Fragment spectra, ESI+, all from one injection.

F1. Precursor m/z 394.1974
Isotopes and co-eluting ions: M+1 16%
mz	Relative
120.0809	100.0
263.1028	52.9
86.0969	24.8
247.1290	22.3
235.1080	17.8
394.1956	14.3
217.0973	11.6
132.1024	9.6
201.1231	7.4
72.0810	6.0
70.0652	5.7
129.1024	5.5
Ion C19H28N3O6+, likely [M+H]+ of C19H27N3O6; structure open. (p = 0.98). RT = 471 s CE 30.
Annotated peaks: m/z 70.0652 C4H8N+; m/z 72.0810 C4H10N+; m/z 86.0969 C5H12N+; m/z 120.0809 C8H10N+; m/z 129.1024 C6H13N2O+; m/z 132.1024 C6H14NO2+; m/z 201.1231 C9H17N2O3+; m/z 217.0973 C12H13N2O2+; m/z 235.1080 C12H15N2O3+; m/z 247.1290 C10H19N2O5+; m/z 263.1028 C13H15N2O4+; m/z 394.1956 precursor
Chance of each structure for C19H27N3O6 [M+H]+: Phe-Asp-Ile, CCC(C)C(NC(=O)C(CC(=O)O)NC(=O)C(N)Cc1ccccc1)C(=O)O: 0.19; Phe-Asp-Leu, CC(C)CC(NC(=O)C(CC(=O)O)NC(=O)C(N)Cc1ccccc1)C(=O)O: 0.13; not listed: 0.68

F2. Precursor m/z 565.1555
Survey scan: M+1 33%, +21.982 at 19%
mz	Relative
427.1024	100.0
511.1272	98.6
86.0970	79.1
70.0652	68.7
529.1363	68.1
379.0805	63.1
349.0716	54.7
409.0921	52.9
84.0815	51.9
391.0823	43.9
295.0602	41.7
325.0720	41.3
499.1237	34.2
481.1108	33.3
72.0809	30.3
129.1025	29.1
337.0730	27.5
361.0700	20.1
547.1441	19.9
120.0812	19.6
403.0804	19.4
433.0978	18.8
Precursor loses H2O to 547.1441. By mass alone: 129.1025 C6H13N2O+, 120.0812 C8H10N+, 86.0970 C5H12N+, 72.0809 C4H10N+, 70.0652 C4H8N+. Possible markers: 120.0812 (phenylalanine immonium), 86.0970 (leucine or isoleucine immonium), 70.0652 (proline immonium). RT = 473 s CE 30.

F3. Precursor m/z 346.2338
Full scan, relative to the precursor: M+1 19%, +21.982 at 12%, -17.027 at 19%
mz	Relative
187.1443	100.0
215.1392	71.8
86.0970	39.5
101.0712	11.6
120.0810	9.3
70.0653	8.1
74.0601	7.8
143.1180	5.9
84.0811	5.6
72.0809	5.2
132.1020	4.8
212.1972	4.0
Tentatively Thr-Leu-Ile, CCC(C)C(NC(=O)C(CC(C)C)NC(=O)C(N)C(C)O)C(=O)O or a related isomer (C16H31N3O5, [M+H]+). Likely class: Polypeptides. (p = 0.52). RT = 477 s CE 30.
Annotated peaks: m/z 70.0653 C4H8N+; m/z 72.0809 C4H10N+; m/z 74.0601 C3H8NO+; m/z 84.0811 C5H10N+; m/z 86.0970 C5H12N+; m/z 101.0712 C4H9N2O+; m/z 120.0810 C8H10N+; m/z 132.1020 C6H14NO2+; m/z 143.1180 C7H15N2O+; m/z 187.1443 C9H19N2O2+; m/z 215.1392 C10H19N2O3+
Chance of each structure for C16H31N3O5 [M+H]+: Thr-Ile-Ile, CCC(C)C(NC(=O)C(NC(=O)C(N)C(C)O)C(C)CC)C(=O)O: 0.13; Thr-Ile-Leu, CCC(C)C(NC(=O)C(N)C(C)O)C(=O)NC(CC(C)C)C(=O)O: 0.07; Thr-Leu-Ile, CCC(C)C(NC(=O)C(CC(C)C)NC(=O)C(N)C(C)O)C(=O)O: 0.05; not listed: 0.75

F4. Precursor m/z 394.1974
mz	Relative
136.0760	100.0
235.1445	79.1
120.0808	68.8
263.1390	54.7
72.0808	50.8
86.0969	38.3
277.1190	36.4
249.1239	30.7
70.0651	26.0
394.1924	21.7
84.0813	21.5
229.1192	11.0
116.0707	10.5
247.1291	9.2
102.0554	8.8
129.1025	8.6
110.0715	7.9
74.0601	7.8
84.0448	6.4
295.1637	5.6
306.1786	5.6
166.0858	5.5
Ion C19H28N3O6+, likely [M+H]+ of C19H27N3O6; structure open. (p = 0.98) The spectrum may be mixed. RT = 486 s CE 30.
Annotated peaks: m/z 70.0651 C4H8N+; m/z 72.0808 C4H10N+; m/z 74.0601 C3H8NO+; m/z 84.0448 C4H6NO+; m/z 84.0813 C5H10N+; m/z 86.0969 C5H12N+; m/z 102.0554 C4H8NO2+; m/z 110.0715 C5H8N3+; m/z 116.0707 C5H10NO2+; m/z 120.0808 C8H10N+; m/z 129.1025 C6H13N2O+; m/z 136.0760 C8H10NO+; m/z 166.0858 C9H12NO2+; m/z 229.1192 C10H17N2O4+; m/z 235.1445 C13H19N2O2+; m/z 247.1291 C10H19N2O5+; m/z 249.1239 C13H17N2O3+; m/z 263.1390 C14H19N2O3+; m/z 277.1190 C14H17N2O4+
Chance of each structure for C19H27N3O6 [M+H]+: Phe-Glu-Val, CC(C)C(NC(=O)C(CCC(=O)O)NC(=O)C(N)Cc1ccccc1)C(=O)O: 0.16; not listed: 0.84

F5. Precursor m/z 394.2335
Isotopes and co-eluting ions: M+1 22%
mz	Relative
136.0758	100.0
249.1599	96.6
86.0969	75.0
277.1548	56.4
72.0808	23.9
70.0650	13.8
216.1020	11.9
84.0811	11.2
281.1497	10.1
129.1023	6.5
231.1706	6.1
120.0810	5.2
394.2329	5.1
Tentatively Tyr-Leu-Val, CC(C)CC(NC(=O)C(N)Cc1ccc(O)cc1)C(=O)NC(C(=O)O)C(C)C or a related isomer (C20H31N3O5, [M+H]+). (p = 0.52). RT = 479 s CE 30.
Annotated peaks: m/z 70.0650 C4H8N+; m/z 72.0808 C4H10N+; m/z 84.0811 C5H10N+; m/z 86.0969 C5H12N+; m/z 120.0810 C8H10N+; m/z 129.1023 C6H13N2O+; m/z 136.0758 C8H10NO+; m/z 216.1020 C13H14NO2+; m/z 231.1706 C11H23N2O3+; m/z 249.1599 C14H21N2O2+; m/z 277.1548 C15H21N2O3+; m/z 281.1497 C14H21N2O4+; m/z 394.2329 precursor
Chance of each structure for C20H31N3O5 [M+H]+: Tyr-Leu-Val, CC(C)CC(NC(=O)C(N)Cc1ccc(O)cc1)C(=O)NC(C(=O)O)C(C)C: 0.35; Tyr-Ile-Val, CCC(C)C(NC(=O)C(N)Cc1ccc(O)cc1)C(=O)NC(C(=O)O)C(C)C: 0.05; Tyr-Val-Leu, CC(C)CC(NC(=O)C(NC(=O)C(N)Cc1ccc(O)cc1)C(C)C)C(=O)O: 0.04; not listed: 0.56

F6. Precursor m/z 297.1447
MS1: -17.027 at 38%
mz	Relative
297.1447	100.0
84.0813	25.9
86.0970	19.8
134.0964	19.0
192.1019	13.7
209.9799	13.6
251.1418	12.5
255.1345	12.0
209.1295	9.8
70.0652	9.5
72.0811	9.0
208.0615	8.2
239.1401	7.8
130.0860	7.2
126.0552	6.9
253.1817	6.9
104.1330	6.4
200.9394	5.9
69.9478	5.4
Tentative composition C14H21N2O5+. (p = 0.79). RT = 473 s CE 30.
Annotated peaks: m/z 70.0652 C4H8N+; m/z 72.0811 C4H10N+; m/z 84.0813 C5H10N+; m/z 86.0970 C5H12N+; m/z 126.0552 C6H8NO2+; m/z 130.0860 C6H12NO2+; m/z 134.0964 C9H12N+; m/z 192.1019 C11H14NO2+; m/z 208.0615 C10H10NO4+; m/z 209.1295 C11H17N2O2+; m/z 239.1401 C12H19N2O3+; m/z 255.1345 C12H19N2O4+; m/z 297.1447 precursor

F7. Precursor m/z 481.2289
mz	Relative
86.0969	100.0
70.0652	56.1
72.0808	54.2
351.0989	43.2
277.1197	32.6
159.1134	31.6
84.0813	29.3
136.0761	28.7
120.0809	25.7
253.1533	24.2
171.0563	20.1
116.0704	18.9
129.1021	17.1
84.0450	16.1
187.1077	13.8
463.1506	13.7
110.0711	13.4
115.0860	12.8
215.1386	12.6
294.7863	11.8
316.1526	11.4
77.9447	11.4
Tentative composition C22H33N4O8+. This spectrum alone may not be enough to confirm it. (p = 0.71) The spectrum may be mixed. RT = 479 s CE 30.
Annotated peaks: m/z 70.0652 C4H8N+; m/z 72.0808 C4H10N+; m/z 84.0450 C4H6NO+; m/z 84.0813 C5H10N+; m/z 86.0969 C5H12N+; m/z 110.0711 C5H8N3+; m/z 115.0860 C5H11N2O+; m/z 116.0704 C5H10NO2+; m/z 120.0809 C8H10N+; m/z 129.1021 C6H13N2O+; m/z 136.0761 C8H10NO+; m/z 159.1134 C7H15N2O2+; m/z 171.0563 C10H7N2O+; m/z 187.1077 C8H15N2O3+; m/z 215.1386 C10H19N2O3+

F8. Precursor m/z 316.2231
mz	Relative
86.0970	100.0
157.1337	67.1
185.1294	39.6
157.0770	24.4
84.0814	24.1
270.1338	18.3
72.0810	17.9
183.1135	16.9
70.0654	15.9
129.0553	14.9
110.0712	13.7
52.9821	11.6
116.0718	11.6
Ion C15H30N3O4+, likely [M+H]+ of C15H29N3O4; structure open. This scan alone may not settle the call. (p = 0.93). RT = 485 s CE 30.
Annotated peaks: m/z 70.0654 C4H8N+; m/z 72.0810 C4H10N+; m/z 84.0814 C5H10N+; m/z 86.0970 C5H12N+; m/z 110.0712 C5H8N3+; m/z 129.0553 C6H9O3+; m/z 157.0770 C10H9N2+; m/z 157.1337 C8H17N2O+; m/z 183.1135 C9H15N2O2+; m/z 185.1294 C9H17N2O2+

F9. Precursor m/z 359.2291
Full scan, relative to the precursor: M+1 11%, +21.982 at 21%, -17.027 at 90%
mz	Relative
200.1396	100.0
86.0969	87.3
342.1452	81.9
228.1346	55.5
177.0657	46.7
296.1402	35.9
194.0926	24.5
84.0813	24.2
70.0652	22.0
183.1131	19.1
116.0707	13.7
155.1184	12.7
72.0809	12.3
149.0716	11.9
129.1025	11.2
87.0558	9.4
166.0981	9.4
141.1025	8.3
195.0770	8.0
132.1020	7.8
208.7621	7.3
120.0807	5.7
Tentative composition C16H31N4O5+. (p = 0.61). RT = 480 s CE 30.
Annotated peaks: m/z 70.0652 C4H8N+; m/z 72.0809 C4H10N+; m/z 84.0813 C5H10N+; m/z 86.0969 C5H12N+; m/z 87.0558 C3H7N2O+; m/z 116.0707 C5H10NO2+; m/z 120.0807 C8H10N+; m/z 129.1025 C6H13N2O+; m/z 132.1020 C6H14NO2+; m/z 141.1025 C7H13N2O+; m/z 149.0716 C8H9N2O+; m/z 155.1184 C8H15N2O+; m/z 166.0981 C8H12N3O+; m/z 177.0657 C9H9N2O2+; m/z 183.1131 C9H15N2O2+; m/z 194.0926 C9H12N3O2+; m/z 195.0770 C9H11N2O3+; m/z 200.1396 C9H18N3O2+; m/z 228.1346 C10H18N3O3+
Chance of each structure for C16H30N4O5 [M+H]+: Leu-Asn-Ile, CCC(C)C(NC(=O)C(CC(N)=O)NC(=O)C(N)CC(C)C)C(=O)O: 0.08; Leu-Asn-Leu, CC(C)CC(N)C(=O)NC(CC(N)=O)C(=O)NC(CC(C)C)C(=O)O: 0.06; Asn-Ile-Ile, CCC(C)C(NC(=O)C(NC(=O)C(N)CC(N)=O)C(C)CC)C(=O)O: 0.06; Asn-Leu-Leu, CC(C)CC(NC(=O)C(CC(C)C)NC(=O)C(N)CC(N)=O)C(=O)O: 0.05; not listed: 0.75

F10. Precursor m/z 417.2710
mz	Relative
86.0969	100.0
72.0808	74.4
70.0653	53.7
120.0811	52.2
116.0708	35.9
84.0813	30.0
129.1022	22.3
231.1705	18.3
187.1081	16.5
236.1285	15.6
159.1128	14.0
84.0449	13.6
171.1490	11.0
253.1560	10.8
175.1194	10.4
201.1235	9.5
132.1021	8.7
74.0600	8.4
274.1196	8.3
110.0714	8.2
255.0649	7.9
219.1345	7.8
Ion C19H37N4O6+, likely [M+H]+ of C19H36N4O6; structure open. (p = 0.89) The spectrum may be mixed. RT = 474 s CE 30.
Annotated peaks: m/z 70.0653 C4H8N+; m/z 72.0808 C4H10N+; m/z 74.0600 C3H8NO+; m/z 84.0449 C4H6NO+; m/z 84.0813 C5H10N+; m/z 86.0969 C5H12N+; m/z 110.0714 C5H8N3+; m/z 116.0708 C5H10NO2+; m/z 120.0811 C8H10N+; m/z 129.1022 C6H13N2O+; m/z 132.1021 C6H14NO2+; m/z 159.1128 C7H15N2O2+; m/z 171.1490 C9H19N2O+; m/z 175.1194 C6H15N4O2+; m/z 187.1081 C8H15N2O3+; m/z 201.1235 C9H17N2O3+; m/z 219.1345 C9H19N2O4+; m/z 231.1705 C11H23N2O3+

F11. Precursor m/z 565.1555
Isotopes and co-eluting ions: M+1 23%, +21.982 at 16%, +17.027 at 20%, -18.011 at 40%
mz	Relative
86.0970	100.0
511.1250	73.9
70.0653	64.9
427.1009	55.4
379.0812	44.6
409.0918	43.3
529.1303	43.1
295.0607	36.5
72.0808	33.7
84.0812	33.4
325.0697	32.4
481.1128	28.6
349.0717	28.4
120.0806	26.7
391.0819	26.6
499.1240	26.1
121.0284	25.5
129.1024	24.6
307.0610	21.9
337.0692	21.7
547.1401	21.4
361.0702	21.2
Precursor loses 3 H2O to 511.1250. By mass alone: 129.1024 C6H13N2O+, 120.0806 C8H10N+, 86.0970 C5H12N+, 84.0812 C5H10N+, 72.0808 C4H10N+, 70.0653 C4H8N+. Possible markers: 120.0806 (phenylalanine immonium), 86.0970 (leucine or isoleucine immonium), 84.0812 (lysine or pipecolate immonium). RT = 483 s CE 30.

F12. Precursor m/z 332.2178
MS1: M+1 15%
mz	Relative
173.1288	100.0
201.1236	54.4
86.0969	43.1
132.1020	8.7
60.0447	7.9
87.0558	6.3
Tentatively Ser-Ile-Leu, CCC(C)C(NC(=O)C(N)CO)C(=O)NC(CC(C)C)C(=O)O or a related isomer (C15H29N3O5, [M+H]+). Likely class: Carboxylic acids and derivatives. (p = 0.51). RT = 483 s CE 30.
Annotated peaks: m/z 60.0447 C2H6NO+; m/z 86.0969 C5H12N+; m/z 87.0558 C3H7N2O+; m/z 132.1020 C6H14NO2+; m/z 173.1288 C8H17N2O2+; m/z 201.1236 C9H17N2O3+
Chance of each structure for C15H29N3O5 [M+H]+: Ser-Ile-Ile, CCC(C)C(NC(=O)C(NC(=O)C(N)CO)C(C)CC)C(=O)O: 0.16; Ser-Ile-Leu, CCC(C)C(NC(=O)C(N)CO)C(=O)NC(CC(C)C)C(=O)O: 0.10; Ser-Leu-Leu, CC(C)CC(NC(=O)C(CC(C)C)NC(=O)C(N)CO)C(=O)O: 0.04; Ser-Leu-Ile, CCC(C)C(NC(=O)C(CC(C)C)NC(=O)C(N)CO)C(=O)O: 0.04; not listed: 0.66

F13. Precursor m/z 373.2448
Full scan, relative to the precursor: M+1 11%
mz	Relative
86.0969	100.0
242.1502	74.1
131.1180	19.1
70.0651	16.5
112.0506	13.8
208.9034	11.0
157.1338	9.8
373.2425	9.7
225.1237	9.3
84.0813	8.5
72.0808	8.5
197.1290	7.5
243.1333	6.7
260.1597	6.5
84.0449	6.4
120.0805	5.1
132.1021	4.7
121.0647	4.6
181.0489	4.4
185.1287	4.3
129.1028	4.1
Tentatively Gln-Leu-Ile, CCC(C)C(NC(=O)C(CC(C)C)NC(=O)C(N)CCC(N)=O)C(=O)O or a related isomer (C17H32N4O5, [M+H]+). (p = 0.51). RT = 492 s CE 30.
Annotated peaks: m/z 70.0651 C4H8N+; m/z 72.0808 C4H10N+; m/z 84.0449 C4H6NO+; m/z 84.0813 C5H10N+; m/z 86.0969 C5H12N+; m/z 112.0506 C4H6N3O+; m/z 120.0805 C8H10N+; m/z 121.0647 C8H9O+; m/z 129.1028 C6H13N2O+; m/z 131.1180 C6H15N2O+; m/z 132.1021 C6H14NO2+; m/z 157.1338 C8H17N2O+; m/z 181.0489 C9H9O4+; m/z 185.1287 C9H17N2O2+; m/z 197.1290 C10H17N2O2+; m/z 225.1237 C11H17N2O3+; m/z 242.1502 C11H20N3O3+; m/z 243.1333 C11H19N2O4+; m/z 373.2425 precursor

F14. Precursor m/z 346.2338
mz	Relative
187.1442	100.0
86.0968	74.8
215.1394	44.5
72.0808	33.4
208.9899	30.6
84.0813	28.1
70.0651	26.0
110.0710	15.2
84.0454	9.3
Tentatively Thr-Leu-Ile, CCC(C)C(NC(=O)C(CC(C)C)NC(=O)C(N)C(C)O)C(=O)O or a related isomer (C16H31N3O5, [M+H]+). (p = 0.52) The spectrum may be mixed. RT = 469 s CE 30.
Annotated peaks: m/z 70.0651 C4H8N+; m/z 72.0808 C4H10N+; m/z 84.0454 C4H6NO+; m/z 84.0813 C5H10N+; m/z 86.0968 C5H12N+; m/z 110.0710 C5H8N3+; m/z 187.1442 C9H19N2O2+; m/z 215.1394 C10H19N2O3+
Chance of each structure for C16H31N3O5 [M+H]+: Thr-Ile-Ile, CCC(C)C(NC(=O)C(NC(=O)C(N)C(C)O)C(C)CC)C(=O)O: 0.18; Thr-Leu-Ile, CCC(C)C(NC(=O)C(CC(C)C)NC(=O)C(N)C(C)O)C(=O)O: 0.05; Thr-Ile-Leu, CCC(C)C(NC(=O)C(N)C(C)O)C(=O)NC(CC(C)C)C(=O)O: 0.04; not listed: 0.73

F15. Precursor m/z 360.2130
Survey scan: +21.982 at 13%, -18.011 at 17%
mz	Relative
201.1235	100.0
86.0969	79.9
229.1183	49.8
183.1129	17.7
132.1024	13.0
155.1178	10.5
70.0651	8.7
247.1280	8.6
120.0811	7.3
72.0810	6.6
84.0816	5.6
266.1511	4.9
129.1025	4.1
Tentatively Leu-Asp-Ile, CCC(C)C(NC(=O)C(CC(=O)O)NC(=O)C(N)CC(C)C)C(=O)O or a related isomer (C16H29N3O6, [M+H]+). (p = 0.51). RT = 492 s CE 30.
Annotated peaks: m/z 70.0651 C4H8N+; m/z 72.0810 C4H10N+; m/z 84.0816 C5H10N+; m/z 86.0969 C5H12N+; m/z 120.0811 C8H10N+; m/z 129.1025 C6H13N2O+; m/z 132.1024 C6H14NO2+; m/z 155.1178 C8H15N2O+; m/z 183.1129 C9H15N2O2+; m/z 201.1235 C9H17N2O3+; m/z 229.1183 C10H17N2O4+; m/z 266.1511 C13H20N3O3+
Chance of each structure for C16H29N3O6 [M+H]+: Ile-Asp-Ile, CCC(C)C(N)C(=O)NC(CC(=O)O)C(=O)NC(C(=O)O)C(C)CC: 0.13; Leu-Asp-Ile, CCC(C)C(NC(=O)C(CC(=O)O)NC(=O)C(N)CC(C)C)C(=O)O: 0.08; Ile-Asp-Leu, CCC(C)C(N)C(=O)NC(CC(=O)O)C(=O)NC(CC(C)C)C(=O)O: 0.06; Leu-Asp-Leu, CC(C)CC(N)C(=O)NC(CC(=O)O)C(=O)NC(CC(C)C)C(=O)O: 0.06; not listed: 0.67

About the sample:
Mass spectrometer: Thermo Q Exactive Orbitrap
Run type: pooled QC
This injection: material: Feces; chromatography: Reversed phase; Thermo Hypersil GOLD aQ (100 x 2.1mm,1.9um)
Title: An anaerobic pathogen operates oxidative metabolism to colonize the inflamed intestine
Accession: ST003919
